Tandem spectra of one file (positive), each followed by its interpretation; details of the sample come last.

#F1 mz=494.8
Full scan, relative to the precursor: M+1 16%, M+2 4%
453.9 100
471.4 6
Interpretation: Likely inorganic or metal-containing ion. tR 5.1 min. CE 35.

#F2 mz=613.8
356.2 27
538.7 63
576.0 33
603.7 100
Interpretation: Likely inorganic or metal-containing ion. tR 7.4 min. CE 35.

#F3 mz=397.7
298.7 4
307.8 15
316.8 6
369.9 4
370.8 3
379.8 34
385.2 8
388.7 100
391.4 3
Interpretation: Likely inorganic or metal-containing ion. tR 8.8 min. CE 35.

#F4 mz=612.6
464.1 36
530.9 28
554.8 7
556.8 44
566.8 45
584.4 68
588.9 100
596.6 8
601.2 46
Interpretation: Likely inorganic or metal-containing ion. tR 9.1 min. CE 35.

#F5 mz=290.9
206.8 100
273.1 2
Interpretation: Likely inorganic or metal-containing ion. tR 10.7 min. CE 35.

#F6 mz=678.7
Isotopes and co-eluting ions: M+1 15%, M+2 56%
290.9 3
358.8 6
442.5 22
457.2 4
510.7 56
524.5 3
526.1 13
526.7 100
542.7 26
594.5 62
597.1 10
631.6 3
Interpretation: Likely inorganic or metal-containing ion. tR 10.7 min. CE 35.

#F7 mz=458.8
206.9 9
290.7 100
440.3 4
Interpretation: Likely inorganic or metal-containing ion. tR 10.9 min. CE 35.

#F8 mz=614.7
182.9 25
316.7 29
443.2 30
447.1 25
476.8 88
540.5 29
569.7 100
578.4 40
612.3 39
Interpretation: Likely inorganic or metal-containing ion. tR 59.2 min. CE 35.

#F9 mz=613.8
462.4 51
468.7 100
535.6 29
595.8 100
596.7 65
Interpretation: Likely inorganic or metal-containing ion. tR 62.2 min. CE 35.

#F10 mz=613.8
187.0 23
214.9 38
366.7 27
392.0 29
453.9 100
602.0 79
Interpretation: Likely inorganic or metal-containing ion. tR 63.0 min. CE 35.

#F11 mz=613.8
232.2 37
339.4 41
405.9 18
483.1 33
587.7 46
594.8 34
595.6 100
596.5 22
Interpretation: Likely inorganic or metal-containing ion. tR 69.7 min. CE 35.

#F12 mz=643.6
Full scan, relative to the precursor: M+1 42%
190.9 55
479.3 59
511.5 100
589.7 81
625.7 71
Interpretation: Likely inorganic or metal-containing ion. tR 99.5 min. CE 35.

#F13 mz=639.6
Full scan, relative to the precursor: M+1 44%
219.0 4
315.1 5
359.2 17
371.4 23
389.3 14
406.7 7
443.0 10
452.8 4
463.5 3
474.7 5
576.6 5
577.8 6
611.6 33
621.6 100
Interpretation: Likely inorganic or metal-containing ion. tR 101.4 min. CE 35.

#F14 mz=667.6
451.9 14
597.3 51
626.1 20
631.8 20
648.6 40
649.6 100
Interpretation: Likely inorganic or metal-containing ion. tR 102.6 min. CE 35.

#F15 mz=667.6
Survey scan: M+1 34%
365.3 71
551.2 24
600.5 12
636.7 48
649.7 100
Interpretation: Likely inorganic or metal-containing ion. tR 104.8 min. CE 35.

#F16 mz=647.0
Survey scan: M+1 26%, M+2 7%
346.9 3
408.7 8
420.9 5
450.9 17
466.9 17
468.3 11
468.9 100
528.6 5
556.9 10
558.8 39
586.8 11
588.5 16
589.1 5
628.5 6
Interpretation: Likely inorganic or metal-containing ion. tR 105.2 min. CE 35.

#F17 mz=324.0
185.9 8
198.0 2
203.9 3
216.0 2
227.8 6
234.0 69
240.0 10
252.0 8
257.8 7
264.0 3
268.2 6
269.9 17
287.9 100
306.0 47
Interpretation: Likely inorganic or metal-containing ion. tR 105.3 min. CE 35.

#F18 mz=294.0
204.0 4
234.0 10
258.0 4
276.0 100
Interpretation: Likely inorganic or metal-containing ion. tR 105.3 min. CE 35.

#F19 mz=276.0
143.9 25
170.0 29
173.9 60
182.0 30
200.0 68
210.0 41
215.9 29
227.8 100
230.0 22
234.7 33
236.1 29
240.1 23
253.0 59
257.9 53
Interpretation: Likely inorganic or metal-containing ion. tR 106.1 min. CE 35.

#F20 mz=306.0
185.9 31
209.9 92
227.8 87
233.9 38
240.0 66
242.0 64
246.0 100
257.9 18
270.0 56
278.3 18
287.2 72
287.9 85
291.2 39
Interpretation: Likely inorganic or metal-containing ion. tR 106.1 min. CE 35.

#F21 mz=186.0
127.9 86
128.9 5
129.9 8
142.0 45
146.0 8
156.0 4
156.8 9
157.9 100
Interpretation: Likely inorganic or metal-containing ion. tR 106.2 min. CE 35.

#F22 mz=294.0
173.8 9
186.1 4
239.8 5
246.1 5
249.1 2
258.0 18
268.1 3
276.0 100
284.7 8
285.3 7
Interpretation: Likely inorganic or metal-containing ion. tR 106.3 min. CE 35.

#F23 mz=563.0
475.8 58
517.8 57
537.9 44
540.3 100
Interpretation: Likely inorganic or metal-containing ion. tR 106.6 min. CE 35.

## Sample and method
Listed for the study as a whole: food metagenome, blank sample
MS platform: LTQ-FT (Thermo Fisher Scientific)
This injection: organism: food metagenome; food: Honey
Study: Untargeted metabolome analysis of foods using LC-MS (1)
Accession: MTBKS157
